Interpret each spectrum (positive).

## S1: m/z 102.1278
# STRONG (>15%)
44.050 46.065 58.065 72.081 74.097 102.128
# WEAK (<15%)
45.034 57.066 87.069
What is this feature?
[M+H]+ of C6H15N, probably Triethylamine, CCN(CC)CC. Class: Organonitrogen compounds.
Peaks:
44.050 C2H6N+
46.065 C2H8N+
58.065 C3H8N+
72.081 C4H10N+
74.097 C4H12N+
102.128 C6H16N+ (precursor)
Chance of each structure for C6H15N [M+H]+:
Triethylamine, CCN(CC)CC (0.80)
none of these (0.20)

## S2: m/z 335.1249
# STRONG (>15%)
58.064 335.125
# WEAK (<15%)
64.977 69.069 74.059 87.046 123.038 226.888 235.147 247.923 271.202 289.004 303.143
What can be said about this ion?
Fragments with one fitting formula: 74.059 C3H8NO+, 69.069 C5H9+. No formula scored well. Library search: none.

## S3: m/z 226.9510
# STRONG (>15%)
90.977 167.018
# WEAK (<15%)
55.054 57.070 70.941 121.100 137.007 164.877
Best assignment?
No formula scored well. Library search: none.

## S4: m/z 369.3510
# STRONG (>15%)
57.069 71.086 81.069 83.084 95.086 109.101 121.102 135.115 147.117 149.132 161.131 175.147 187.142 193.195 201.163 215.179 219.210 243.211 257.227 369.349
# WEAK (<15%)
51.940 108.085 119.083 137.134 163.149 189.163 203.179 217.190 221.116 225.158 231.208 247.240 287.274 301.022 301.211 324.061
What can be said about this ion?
Tentatively 5-beta-cholestan-3-beta,6-beta-diol, CC(C)CCCC(C)C1CCC2C3CC(O)C4CC(O)CCC4(C)C3CCC12C or a related isomer (C27H48O2, [M+H-2H2O]+).
Peaks:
57.069 C4H9+
71.086 C5H11+
81.069 C6H9+
95.086 C7H11+
109.101 C8H13+
121.102 C9H13+
147.117 C11H15+
149.132 C11H17+
189.163 C14H21+
193.195 C14H25+
201.163 C15H21+
203.179 C15H23+
215.179 C16H23+
219.210 C16H27+
243.211 C18H27+
257.227 C19H29+
287.274 C21H35+
369.349 C27H45+ (precursor)

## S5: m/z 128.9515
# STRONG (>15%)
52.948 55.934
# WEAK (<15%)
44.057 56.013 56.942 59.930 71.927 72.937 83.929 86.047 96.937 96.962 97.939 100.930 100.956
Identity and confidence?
Reads as inorganic or metal-containing ion.

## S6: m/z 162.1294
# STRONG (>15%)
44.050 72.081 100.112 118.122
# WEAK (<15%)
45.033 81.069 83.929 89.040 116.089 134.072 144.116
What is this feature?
Fragments with one fitting formula: 100.112 C6H14N+, 72.081 C4H10N+, 44.050 C2H6N+. No formula scored well. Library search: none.

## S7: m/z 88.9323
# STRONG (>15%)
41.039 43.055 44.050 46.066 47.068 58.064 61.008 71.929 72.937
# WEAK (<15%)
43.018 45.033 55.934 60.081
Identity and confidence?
Likely iron adduct ion: FeHO2+.

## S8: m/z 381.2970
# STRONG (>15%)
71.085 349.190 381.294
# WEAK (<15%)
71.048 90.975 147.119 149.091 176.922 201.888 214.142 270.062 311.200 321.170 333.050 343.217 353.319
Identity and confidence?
Fragments with one fitting formula: 149.091 C5H13N2O3+, 71.085 C5H11+. No formula scored well. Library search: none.

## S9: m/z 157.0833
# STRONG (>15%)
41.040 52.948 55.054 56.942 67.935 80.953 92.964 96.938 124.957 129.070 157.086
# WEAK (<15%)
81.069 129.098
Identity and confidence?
No formula scored well. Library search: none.

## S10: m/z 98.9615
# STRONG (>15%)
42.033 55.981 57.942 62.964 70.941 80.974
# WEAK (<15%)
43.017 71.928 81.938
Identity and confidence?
Reads as inorganic or metal-containing ion.

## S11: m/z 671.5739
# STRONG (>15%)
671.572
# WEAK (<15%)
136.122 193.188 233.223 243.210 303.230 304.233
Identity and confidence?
Candidate ion formulas, none certain: C45H76NaO2+, score 0.23. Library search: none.

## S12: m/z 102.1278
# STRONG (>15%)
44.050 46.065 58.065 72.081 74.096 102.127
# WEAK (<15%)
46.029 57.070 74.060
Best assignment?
[M+H]+ of C6H15N, probably Triethylamine, CCN(CC)CC.
Peaks:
44.050 C2H6N+
46.065 C2H8N+
57.070 C4H9+
58.065 C3H8N+
72.081 C4H10N+
74.096 C4H12N+
102.127 C6H16N+ (precursor)
Chance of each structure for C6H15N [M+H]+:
Triethylamine, CCN(CC)CC (0.80)
none of these (0.20)

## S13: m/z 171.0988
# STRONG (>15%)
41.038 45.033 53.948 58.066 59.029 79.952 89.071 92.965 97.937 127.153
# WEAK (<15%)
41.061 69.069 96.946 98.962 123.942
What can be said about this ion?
Fragments with one fitting formula: 45.033 C2H5O+. No formula scored well. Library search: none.

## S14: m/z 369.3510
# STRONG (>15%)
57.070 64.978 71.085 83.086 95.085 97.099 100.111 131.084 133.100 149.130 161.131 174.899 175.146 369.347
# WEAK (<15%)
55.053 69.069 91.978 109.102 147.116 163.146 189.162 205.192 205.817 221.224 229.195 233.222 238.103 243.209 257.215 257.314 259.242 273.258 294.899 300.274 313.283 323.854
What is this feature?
Fragments with one fitting formula: 161.131 C12H17+, 147.116 C11H15+, 133.100 C10H13+, 109.102 C8H13+, 100.111 C6H14N+, 95.085 C7H11+, 83.086 C6H11+, 71.085 C5H11+, 69.069 C5H9+, 57.070 C4H9+, 55.053 C4H7+. No formula scored well. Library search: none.

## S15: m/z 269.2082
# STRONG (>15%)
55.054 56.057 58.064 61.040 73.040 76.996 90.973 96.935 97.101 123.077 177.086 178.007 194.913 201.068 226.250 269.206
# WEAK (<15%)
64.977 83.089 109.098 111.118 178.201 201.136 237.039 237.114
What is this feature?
Fragments with one fitting formula: 58.064 C3H8N+, 55.054 C4H7+. No formula scored well. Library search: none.

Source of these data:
Sample origin: Homo sapiens
MS platform: 6545 Q-TOF LC/MS
Project: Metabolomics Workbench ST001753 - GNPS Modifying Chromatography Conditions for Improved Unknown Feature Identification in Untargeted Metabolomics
